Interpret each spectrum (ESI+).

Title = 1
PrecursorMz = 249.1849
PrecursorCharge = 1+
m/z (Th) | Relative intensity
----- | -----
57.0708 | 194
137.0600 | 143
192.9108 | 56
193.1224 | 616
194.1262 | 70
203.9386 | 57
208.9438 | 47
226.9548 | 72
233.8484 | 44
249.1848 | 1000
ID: C16H25O2+; most likely C16H24O2 as [M+H]+. No structure assigned. A better scan would help confirm this. Estimated probability 0.88. Eluted at 380 s.
Peaks:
- 57.0708: C4H9+ (C12H16O2 lost)
- 137.0600: C8H9O2+ (C8H16 lost)
- 193.1224: C12H17O2+ (C4H8 lost)
- 249.1848: C16H25O2+ (precursor)

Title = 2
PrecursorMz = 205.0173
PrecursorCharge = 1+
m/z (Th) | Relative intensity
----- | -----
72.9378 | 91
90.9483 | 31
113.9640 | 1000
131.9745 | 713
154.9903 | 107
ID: Likely inorganic or metal-containing ion. Estimated probability 0.80. Eluted at 359 s.

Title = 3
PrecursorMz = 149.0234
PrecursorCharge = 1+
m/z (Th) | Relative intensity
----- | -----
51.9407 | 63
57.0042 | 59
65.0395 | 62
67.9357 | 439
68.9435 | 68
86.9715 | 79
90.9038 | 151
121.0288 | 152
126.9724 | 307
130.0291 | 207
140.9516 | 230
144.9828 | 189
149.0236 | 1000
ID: Ion formula C8H5O3+; adduct and structure open. A better scan would help confirm this. Eluted at 377 s.

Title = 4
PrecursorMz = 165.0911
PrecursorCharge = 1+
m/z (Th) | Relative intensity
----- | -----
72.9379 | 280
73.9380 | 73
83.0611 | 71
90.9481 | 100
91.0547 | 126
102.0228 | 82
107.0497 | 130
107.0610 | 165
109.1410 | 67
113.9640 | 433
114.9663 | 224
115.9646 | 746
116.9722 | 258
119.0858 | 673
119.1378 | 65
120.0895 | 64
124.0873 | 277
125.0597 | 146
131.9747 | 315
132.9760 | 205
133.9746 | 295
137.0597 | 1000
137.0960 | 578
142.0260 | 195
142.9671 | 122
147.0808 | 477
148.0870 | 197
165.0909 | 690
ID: C10H13O2+; most likely C10H12O2 as [M+H]+. No structure assigned. Eluted at 367 s.

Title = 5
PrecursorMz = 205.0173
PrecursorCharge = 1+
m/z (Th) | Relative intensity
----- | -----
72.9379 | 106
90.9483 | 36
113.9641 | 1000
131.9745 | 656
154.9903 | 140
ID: Likely inorganic or metal-containing ion. Estimated probability 0.80. Eluted at 390 s.

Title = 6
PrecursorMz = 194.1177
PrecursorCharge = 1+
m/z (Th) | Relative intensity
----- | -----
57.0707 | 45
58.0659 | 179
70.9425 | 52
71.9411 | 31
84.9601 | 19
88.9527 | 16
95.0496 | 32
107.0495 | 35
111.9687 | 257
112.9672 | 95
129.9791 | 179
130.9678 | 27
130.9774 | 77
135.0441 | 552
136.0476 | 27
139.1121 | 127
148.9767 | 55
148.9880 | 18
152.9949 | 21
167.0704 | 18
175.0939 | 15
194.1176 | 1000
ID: Tentatively (4-carboxyphenyl)methyl-trimethylazanium, C[N+](C)(C)Cc1ccc(C(=O)O)cc1 (C11H16NO2, [M]+). Estimated probability 0.51. Eluted at 366 s.
Candidates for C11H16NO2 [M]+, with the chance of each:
- (4-carboxyphenyl)methyl-trimethylazanium, C[N+](C)(C)Cc1ccc(C(=O)O)cc1 (0.51)
- other (0.49)
Peaks:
- 57.0707: C4H9+ (C7H7NO2 lost)
- 58.0659: C3H8N+ (C8H8O2 lost)
- 95.0496: C6H7O+ (C5H9NO lost)
- 107.0495: C7H7O+ (C4H9NO lost)
- 135.0441: C8H7O2+ (C3H9N lost)
- 139.1121: C9H15O+ (C2HNO lost)
- 194.1176: C11H16NO2+ (precursor)

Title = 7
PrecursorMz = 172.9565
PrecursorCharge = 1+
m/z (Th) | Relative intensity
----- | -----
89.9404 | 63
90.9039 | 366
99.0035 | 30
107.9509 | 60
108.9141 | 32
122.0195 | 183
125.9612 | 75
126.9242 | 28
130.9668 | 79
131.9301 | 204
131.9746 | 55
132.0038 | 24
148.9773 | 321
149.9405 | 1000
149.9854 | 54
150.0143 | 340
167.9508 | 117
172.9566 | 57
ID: Likely inorganic or metal-containing ion. Estimated probability 0.80. Eluted at 361 s.

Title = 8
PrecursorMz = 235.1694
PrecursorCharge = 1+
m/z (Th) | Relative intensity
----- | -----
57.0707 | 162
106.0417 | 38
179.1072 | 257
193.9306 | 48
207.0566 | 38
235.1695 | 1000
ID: C15H23O2+; most likely C15H22O2 as [M+H]+. No structure assigned. Estimated probability 0.84. Eluted at 378 s.
Candidates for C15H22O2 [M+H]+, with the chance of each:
- 3,5-Ditert-butyl-4-hydroxybenzaldehyde, CC(C)(C)c1cc(C=O)cc(C(C)(C)C)c1O (0.26)
- 3,5-Di-tert-butylsalicylaldehyde, CC(C)(C)c1cc(C=O)c(O)c(C(C)(C)C)c1 (0.08)
- butan-2-yl 4-tert-butylbenzoate, CCC(C)OC(=O)c1ccc(C(C)(C)C)cc1 (0.03)
- 2-methylpropyl 4-butylbenzoate, CCCCc1ccc(C(=O)OCC(C)C)cc1 (0.03)
- other (0.60)
Peaks:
- 57.0707: C4H9+ (C11H14O2 lost)
- 106.0417: C7H6O+•
- 179.1072: C11H15O2+ (C4H8 lost)
- 235.1695: C15H23O2+ (precursor)

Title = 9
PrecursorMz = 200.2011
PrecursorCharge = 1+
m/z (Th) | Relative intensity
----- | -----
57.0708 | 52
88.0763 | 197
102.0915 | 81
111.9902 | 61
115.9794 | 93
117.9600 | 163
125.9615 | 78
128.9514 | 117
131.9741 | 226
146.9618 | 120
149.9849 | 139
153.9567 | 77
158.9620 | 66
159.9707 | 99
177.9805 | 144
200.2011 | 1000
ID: C12H26NO+; most likely C12H25NO as [M+H]+. No structure assigned. Eluted at 359 s.

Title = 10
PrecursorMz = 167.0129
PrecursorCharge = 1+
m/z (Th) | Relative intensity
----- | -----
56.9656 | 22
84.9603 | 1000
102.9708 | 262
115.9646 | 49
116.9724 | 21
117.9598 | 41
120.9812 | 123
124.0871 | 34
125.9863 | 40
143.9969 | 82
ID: Likely inorganic or metal-containing ion. Estimated probability 0.80. Eluted at 391 s.

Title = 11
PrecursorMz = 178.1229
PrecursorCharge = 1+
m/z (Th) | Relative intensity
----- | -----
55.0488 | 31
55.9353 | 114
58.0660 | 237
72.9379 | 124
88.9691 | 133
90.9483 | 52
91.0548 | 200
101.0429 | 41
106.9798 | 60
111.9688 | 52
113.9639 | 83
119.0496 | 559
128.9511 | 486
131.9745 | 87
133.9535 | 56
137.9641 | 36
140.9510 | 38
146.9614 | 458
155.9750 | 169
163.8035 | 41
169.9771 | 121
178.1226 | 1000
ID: Best ion formula, uncertain: C11H16NO+. Eluted at 385 s.

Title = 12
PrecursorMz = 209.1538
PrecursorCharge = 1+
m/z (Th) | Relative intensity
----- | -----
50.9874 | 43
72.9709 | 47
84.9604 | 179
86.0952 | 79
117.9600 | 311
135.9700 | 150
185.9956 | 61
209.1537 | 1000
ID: Likely inorganic or metal-containing ion. Estimated probability 0.80. Eluted at 375 s.

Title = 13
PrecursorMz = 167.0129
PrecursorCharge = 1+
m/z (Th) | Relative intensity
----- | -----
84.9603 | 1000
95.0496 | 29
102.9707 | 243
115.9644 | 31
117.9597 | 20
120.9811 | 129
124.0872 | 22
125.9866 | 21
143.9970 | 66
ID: Likely inorganic or metal-containing ion. Estimated probability 0.80. Eluted at 361 s.

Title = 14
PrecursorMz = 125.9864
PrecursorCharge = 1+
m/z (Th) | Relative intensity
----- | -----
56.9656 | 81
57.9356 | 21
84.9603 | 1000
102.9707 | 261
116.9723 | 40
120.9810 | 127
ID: Likely calcium adduct ion: CaC3H4NO2+. Estimated probability 0.65. Eluted at 367 s.

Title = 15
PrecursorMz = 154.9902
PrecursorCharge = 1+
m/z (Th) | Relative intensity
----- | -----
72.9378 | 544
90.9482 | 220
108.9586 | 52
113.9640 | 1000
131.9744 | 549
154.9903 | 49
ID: Likely inorganic or metal-containing ion. Estimated probability 0.80. Eluted at 355 s.

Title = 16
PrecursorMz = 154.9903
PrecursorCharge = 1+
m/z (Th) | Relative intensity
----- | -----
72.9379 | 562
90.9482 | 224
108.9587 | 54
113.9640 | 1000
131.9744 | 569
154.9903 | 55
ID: Likely inorganic or metal-containing ion. Estimated probability 0.80. Eluted at 390 s.

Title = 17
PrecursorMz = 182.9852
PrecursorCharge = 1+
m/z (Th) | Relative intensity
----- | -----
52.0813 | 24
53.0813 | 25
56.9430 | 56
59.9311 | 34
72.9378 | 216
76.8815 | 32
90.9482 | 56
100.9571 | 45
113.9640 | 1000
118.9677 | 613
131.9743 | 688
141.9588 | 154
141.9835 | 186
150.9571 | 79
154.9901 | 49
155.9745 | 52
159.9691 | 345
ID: Likely inorganic or metal-containing ion. Estimated probability 0.80. Eluted at 368 s.

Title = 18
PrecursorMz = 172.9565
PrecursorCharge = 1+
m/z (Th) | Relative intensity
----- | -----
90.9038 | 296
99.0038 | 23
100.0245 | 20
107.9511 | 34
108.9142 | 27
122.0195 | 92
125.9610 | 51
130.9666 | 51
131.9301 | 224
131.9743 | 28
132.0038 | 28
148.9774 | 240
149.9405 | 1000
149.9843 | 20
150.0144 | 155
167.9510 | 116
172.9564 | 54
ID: Likely inorganic or metal-containing ion. Estimated probability 0.80. Eluted at 392 s.

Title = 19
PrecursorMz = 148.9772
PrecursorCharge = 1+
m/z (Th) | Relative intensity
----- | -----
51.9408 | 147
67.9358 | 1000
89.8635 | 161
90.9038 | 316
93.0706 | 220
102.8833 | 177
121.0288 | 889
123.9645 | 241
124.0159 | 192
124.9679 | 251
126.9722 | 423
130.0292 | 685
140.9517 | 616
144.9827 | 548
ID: Likely inorganic or metal-containing ion. A better scan would help confirm this. Estimated probability 0.76. Eluted at 373 s.

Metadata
Acquired on: Q Exactive
Run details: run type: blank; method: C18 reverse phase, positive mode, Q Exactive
Title: ONR Primary - Stool and Plasma
Keywords: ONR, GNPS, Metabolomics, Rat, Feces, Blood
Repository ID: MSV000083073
